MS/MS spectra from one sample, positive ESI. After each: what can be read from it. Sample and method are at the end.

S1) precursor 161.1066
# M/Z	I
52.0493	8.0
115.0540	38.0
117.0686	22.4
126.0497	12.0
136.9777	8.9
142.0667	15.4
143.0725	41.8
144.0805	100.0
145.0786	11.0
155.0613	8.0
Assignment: [M+H]+ of C10H12N2, probably Tryptamine, NCCc1c[nH]c2ccccc12. This scan alone may not settle the call. tR 78 s.
Chance of each structure for C10H12N2 [M+H]+: Tryptamine, NCCc1c[nH]c2ccccc12: 0.78; other: 0.22
Annotated peaks: m/z 115.0540 C9H7+ (loss of CH6N2); m/z 117.0686 C9H9+ (loss of CH4N2); m/z 143.0725 C10H9N+•; m/z 144.0805 C10H10N+ (loss of NH3)

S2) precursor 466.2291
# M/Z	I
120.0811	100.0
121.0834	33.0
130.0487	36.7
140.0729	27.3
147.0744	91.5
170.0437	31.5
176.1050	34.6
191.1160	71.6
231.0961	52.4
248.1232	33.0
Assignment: C21H32N5O7+; most likely C21H31N5O7 as [M+H]+. No structure assigned. tR 53 s.
Chance of each structure for C21H31N5O7 [M+H]+: CC(N)C(=O)NC(Cc1ccccc1)C(=O)NC(C(=O)NC(CCC(N)=O)C(=O)O)C(C)O (in silico): 0.11; CC(NC(=O)C(N)Cc1ccccc1)C(=O)NC(C(=O)NC(CCC(N)=O)C(=O)O)C(C)O (in silico): 0.05; other: 0.84
Annotated peaks: m/z 120.0811 C8H10N+; m/z 130.0487 C5H8NO3+; m/z 170.0437 C7H8NO4+; m/z 176.1050 C9H12N4+•; m/z 231.0961 C9H15N2O5+; m/z 248.1232 C9H18N3O5+

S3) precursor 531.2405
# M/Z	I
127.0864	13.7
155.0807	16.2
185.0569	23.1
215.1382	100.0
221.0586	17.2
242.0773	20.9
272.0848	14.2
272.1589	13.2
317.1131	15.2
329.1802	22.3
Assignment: Fragments with one fitting formula: 127.0864 C6H11N2O+. tR 45 s.

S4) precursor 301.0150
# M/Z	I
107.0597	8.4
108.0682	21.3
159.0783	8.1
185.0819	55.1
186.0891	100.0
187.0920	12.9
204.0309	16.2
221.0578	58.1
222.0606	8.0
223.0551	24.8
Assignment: Precursor loses SO3 to 221.0578. Candidate ion formulas, none certain: C10H10ClN4O3S+ 0.16. tR 44 s.

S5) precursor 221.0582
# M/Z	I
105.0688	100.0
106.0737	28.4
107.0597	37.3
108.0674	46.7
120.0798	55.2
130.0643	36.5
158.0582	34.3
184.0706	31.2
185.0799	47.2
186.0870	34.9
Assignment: Fragments with one fitting formula: 130.0643 C9H8N+, 107.0597 C6H7N2+. tR 40 s.

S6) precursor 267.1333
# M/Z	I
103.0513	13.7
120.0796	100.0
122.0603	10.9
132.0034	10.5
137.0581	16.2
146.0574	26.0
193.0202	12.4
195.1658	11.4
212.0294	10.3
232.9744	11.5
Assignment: Fragments with one fitting formula: 122.0603 C7H8NO+, 120.0796 C8H10N+. Candidate ion formulas, none certain: C13H19N2O4+ 0.26. tR 63 s.

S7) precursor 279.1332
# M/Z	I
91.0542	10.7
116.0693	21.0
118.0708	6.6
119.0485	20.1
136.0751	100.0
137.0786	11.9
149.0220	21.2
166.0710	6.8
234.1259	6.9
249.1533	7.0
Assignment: Best ion formula, uncertain: C14H19N2O4+. Class: Carboxylic acids and derivatives. tR 47 s.
Annotated peaks: m/z 91.0542 C7H7+; m/z 116.0693 C5H10NO2+; m/z 119.0485 C8H7O+; m/z 136.0751 C8H10NO+; m/z 149.0220 C8H5O3+

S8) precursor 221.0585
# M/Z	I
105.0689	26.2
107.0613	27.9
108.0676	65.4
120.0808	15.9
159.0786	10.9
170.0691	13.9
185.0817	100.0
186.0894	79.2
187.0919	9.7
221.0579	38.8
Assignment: C10H10ClN4+; most likely C10H9ClN4 as [M+H]+. No structure assigned. tR 47 s.
Chance of each structure for C10H9ClN4 [M+H]+: 4-N-(6-chloropyridazin-3-yl)benzene-1,4-diamine, Nc1ccc(Nc2ccc(Cl)nn2)cc1: 0.22; other: 0.78
Annotated peaks: m/z 105.0689 C8H9+; m/z 108.0676 C6H8N2+•; m/z 120.0808 C8H10N+; m/z 159.0786 C9H9N3+•; m/z 185.0817 C10H9N4+ (loss of HCl); m/z 186.0894 C10H10N4+•; m/z 221.0579 C10H10ClN4+ precursor

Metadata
Organism: Homo sapiens
Instrument: maXis
Preparation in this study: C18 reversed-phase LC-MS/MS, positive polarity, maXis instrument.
Material: stool
Clinical group: inflammatory bowel disease
Method: C18 LC-MS/MS, positive mode, maXis
Study: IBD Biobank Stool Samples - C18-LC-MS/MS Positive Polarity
